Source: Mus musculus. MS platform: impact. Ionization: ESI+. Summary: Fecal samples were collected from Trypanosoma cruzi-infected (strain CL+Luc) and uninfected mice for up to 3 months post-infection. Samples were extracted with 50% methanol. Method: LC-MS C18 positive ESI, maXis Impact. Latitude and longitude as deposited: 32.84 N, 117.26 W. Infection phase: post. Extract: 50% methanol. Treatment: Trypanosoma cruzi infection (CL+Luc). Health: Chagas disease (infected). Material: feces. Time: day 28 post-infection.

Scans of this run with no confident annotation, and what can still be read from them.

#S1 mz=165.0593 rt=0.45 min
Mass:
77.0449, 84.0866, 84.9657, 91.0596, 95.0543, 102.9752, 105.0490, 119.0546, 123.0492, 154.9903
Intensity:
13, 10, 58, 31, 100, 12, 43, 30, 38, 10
Reads as inorganic or metal-containing ion. A better scan would help confirm this.

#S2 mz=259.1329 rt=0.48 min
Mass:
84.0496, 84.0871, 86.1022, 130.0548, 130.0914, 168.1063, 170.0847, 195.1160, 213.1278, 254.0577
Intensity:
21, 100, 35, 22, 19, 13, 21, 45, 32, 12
Mass differences fit CH2O2 to 213.1278, CH2O2 + H2O to 195.1160, C5H7NO3 to 130.0914.

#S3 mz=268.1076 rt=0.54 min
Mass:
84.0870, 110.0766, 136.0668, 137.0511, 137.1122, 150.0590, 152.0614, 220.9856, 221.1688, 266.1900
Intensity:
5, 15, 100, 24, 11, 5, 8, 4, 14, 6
Best ion formula, uncertain: C10H14N5O4+. A better scan would help confirm this. Much of the strong signal is not assigned to this ion.

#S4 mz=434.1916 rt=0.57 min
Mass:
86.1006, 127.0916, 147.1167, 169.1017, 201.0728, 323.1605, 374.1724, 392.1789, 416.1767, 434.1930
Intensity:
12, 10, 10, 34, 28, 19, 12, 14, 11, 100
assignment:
-, -, C11H15+, C13H13+, -, C12H27N4O2S2+, C15H28N5O2S2+ (C2H4O2 lost), C15H30N5O3S2+ (C2H2O lost), -, C17H32N5O4S2+ precursor
C17H32N5O4S2+; most likely C17H31N5O4S2 as [M+H]+. No structure assigned. A better scan would help confirm this.

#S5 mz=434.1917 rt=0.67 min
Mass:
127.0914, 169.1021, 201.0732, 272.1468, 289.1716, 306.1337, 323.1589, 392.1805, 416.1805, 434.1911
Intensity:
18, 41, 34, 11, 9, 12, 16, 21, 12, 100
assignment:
-, C13H13+, C13H13S+, -, C12H25N4O2S+, C12H24N3O2S2+, C12H27N4O2S2+, C15H30N5O3S2+ (C2H2O lost), C17H30N5O3S2+ (H2O lost), C17H32N5O4S2+ precursor
C17H32N5O4S2+; most likely C17H31N5O4S2 as [M+H]+. No structure assigned. A better scan would help confirm this.

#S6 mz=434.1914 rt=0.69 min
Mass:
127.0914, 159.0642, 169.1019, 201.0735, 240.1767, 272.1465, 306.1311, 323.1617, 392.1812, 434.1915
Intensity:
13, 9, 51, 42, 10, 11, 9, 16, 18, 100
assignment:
-, -, C13H13+, C13H13S+, -, -, -, C12H27N4O2S2+, C15H30N5O3S2+ (C2H2O lost), C17H32N5O4S2+ precursor
C17H32N5O4S2+; most likely C17H31N5O4S2 as [M+H]+. No structure assigned. A better scan would help confirm this.

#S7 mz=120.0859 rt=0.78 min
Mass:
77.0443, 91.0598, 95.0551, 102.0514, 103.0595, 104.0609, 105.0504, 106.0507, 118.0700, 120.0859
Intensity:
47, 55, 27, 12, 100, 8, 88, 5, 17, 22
Best ion formula, uncertain: C5H14NS+. This spectrum alone may not be enough to confirm it. Much of the strong signal is not assigned to this ion.

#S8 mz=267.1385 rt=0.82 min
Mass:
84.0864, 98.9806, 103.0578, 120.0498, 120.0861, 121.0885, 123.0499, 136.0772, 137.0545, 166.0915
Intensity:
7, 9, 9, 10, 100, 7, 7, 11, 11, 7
Ranked ion formulas (unconfirmed): C10H23N2O4S+ (58% of fragment height).

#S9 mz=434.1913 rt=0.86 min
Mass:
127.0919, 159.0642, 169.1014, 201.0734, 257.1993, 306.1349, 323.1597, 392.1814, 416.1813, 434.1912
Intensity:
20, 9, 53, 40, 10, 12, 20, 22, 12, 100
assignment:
-, -, C13H13+, C13H13S+, C12H25N4O2+, C12H24N3O2S2+, C12H27N4O2S2+, C15H30N5O3S2+ (C2H2O lost), C17H30N5O3S2+ (H2O lost), C17H32N5O4S2+ precursor
C17H32N5O4S2+; most likely C17H31N5O4S2 as [M+H]+. No structure assigned. A better scan would help confirm this.

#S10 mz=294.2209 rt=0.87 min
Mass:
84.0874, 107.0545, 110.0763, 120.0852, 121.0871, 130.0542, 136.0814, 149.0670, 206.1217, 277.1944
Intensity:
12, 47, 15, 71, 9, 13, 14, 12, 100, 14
Best ion formula, uncertain: C16H28N3O2+. Much of the strong signal is not assigned to this ion.

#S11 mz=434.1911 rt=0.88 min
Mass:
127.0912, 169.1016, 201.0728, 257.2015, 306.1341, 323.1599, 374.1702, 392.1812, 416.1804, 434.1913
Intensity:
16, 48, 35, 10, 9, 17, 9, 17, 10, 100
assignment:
-, C13H13+, -, -, C12H24N3O2S2+, C12H27N4O2S2+, C15H28N5O2S2+ (C2H4O2 lost), C15H30N5O3S2+ (C2H2O lost), C17H30N5O3S2+ (H2O lost), C17H32N5O4S2+ precursor
C17H32N5O4S2+; most likely C17H31N5O4S2 as [M+H]+. No structure assigned. A better scan would help confirm this.

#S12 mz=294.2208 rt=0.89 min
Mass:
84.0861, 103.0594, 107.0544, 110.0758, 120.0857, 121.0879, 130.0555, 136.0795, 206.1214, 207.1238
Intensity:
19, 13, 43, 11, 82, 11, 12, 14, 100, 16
Best ion formula, uncertain: C16H28N3O2+. Much of the strong signal is not assigned to this ion.

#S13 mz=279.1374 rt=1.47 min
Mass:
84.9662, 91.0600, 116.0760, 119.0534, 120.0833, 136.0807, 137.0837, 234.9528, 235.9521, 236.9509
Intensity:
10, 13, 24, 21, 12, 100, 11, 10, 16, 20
Best ion formula, uncertain: C14H19N2O4+. A better scan would help confirm this. Much of the strong signal is not assigned to this ion.

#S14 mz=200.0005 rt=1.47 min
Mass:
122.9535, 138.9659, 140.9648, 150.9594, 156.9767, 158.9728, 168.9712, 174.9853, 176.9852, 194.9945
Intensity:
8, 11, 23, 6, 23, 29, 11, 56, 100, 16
Reads as inorganic or metal-containing ion.

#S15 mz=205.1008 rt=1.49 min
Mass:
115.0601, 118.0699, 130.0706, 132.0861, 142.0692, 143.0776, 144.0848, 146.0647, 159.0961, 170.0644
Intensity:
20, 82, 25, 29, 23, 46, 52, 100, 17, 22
C11H13N2O2+; most likely C11H12N2O2 as [M+H]+. No structure assigned. Much of the strong signal is not assigned to this ion.

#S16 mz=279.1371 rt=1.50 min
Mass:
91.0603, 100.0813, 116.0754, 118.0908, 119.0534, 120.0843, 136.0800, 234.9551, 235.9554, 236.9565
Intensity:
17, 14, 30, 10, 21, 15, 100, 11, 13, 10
Best ion formula, uncertain: C14H19N2O4+. A better scan would help confirm this. Much of the strong signal is not assigned to this ion.

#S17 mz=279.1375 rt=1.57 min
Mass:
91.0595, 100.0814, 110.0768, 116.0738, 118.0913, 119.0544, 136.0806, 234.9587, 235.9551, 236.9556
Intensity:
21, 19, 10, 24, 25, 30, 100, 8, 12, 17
Best ion formula, uncertain: C14H19N2O4+. A better scan would help confirm this. Much of the strong signal is not assigned to this ion.

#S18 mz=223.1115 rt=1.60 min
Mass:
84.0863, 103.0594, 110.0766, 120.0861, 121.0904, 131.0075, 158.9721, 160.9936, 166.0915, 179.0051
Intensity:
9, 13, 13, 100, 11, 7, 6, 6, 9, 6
Ranked ion formulas (unconfirmed): C8H19N2O3S+ (53% of fragment height).

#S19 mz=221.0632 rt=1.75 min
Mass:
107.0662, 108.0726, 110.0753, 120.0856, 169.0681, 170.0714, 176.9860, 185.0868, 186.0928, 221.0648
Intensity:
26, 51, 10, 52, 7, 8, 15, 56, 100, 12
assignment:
-, -, -, -, -, -, -, C9H14ClN2+ (HCl lost), -, -
Best ion formula, uncertain: C9H15Cl2N2+.

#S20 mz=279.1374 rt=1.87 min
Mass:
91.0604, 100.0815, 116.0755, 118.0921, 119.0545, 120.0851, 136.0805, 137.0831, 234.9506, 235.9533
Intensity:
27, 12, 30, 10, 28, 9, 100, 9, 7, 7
Best ion formula, uncertain: C14H19N2O4+. A better scan would help confirm this. Much of the strong signal is not assigned to this ion.

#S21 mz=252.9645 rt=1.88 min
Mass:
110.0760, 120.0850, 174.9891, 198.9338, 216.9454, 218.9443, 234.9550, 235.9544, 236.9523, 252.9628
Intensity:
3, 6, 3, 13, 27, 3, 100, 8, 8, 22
Reads as inorganic or metal-containing ion.

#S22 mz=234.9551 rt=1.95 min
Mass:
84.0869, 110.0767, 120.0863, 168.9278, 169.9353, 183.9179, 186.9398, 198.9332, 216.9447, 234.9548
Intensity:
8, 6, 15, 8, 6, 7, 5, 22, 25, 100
Reads as inorganic or metal-containing ion.

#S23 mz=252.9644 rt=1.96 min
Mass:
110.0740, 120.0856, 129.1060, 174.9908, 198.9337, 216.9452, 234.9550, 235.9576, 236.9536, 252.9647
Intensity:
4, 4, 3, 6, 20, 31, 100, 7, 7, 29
Reads as inorganic or metal-containing ion.

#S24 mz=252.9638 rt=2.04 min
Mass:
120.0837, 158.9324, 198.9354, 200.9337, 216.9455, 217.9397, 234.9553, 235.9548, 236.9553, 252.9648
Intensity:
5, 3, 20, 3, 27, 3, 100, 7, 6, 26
Reads as inorganic or metal-containing ion.

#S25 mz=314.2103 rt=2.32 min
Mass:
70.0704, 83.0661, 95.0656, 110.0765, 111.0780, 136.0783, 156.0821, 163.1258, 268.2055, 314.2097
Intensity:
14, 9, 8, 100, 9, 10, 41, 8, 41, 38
The ion is C15H28N3O4+. A better scan would help confirm this.

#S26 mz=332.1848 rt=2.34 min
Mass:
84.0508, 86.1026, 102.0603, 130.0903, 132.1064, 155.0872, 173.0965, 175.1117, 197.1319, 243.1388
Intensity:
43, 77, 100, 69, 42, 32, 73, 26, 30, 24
C14H26N3O6+; most likely C14H25N3O6 as [M+H]+. No structure assigned. Much of the strong signal is not assigned to this ion.

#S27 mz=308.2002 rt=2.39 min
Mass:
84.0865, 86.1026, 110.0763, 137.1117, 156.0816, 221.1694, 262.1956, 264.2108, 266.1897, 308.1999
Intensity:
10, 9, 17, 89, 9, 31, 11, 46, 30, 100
Best ion formula, uncertain: C16H26N3O3+. A better scan would help confirm this.

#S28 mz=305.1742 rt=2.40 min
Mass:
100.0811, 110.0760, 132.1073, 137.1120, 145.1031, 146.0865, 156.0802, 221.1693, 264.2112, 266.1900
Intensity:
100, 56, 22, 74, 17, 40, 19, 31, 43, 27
Best ion formula, uncertain: C13H25N2O6+. A better scan would help confirm this. Much of the strong signal is not assigned to this ion.

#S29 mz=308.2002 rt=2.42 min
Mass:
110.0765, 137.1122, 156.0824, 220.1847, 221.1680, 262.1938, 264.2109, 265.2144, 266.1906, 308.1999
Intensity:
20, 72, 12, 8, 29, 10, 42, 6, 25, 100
Best ion formula, uncertain: C16H26N3O3+. A better scan would help confirm this.

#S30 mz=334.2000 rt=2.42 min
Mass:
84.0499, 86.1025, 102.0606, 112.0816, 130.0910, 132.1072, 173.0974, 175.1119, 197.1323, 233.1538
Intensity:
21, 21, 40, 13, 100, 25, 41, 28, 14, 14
Ranked ion formulas (unconfirmed): C16H33NO2PS+ (74% of fragment height).
